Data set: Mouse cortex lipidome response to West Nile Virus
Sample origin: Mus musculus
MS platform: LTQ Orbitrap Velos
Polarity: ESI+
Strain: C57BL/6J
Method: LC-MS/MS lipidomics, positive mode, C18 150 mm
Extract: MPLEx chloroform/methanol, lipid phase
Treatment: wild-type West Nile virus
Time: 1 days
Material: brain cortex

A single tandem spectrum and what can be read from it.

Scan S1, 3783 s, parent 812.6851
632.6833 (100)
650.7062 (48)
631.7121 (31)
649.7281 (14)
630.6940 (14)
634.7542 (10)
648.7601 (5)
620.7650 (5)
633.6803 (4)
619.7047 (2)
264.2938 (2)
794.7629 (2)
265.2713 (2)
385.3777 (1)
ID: Ion formula probably C48H92NO8+. The selected precursor is its M+2 isotope peak. (p = 0.82)
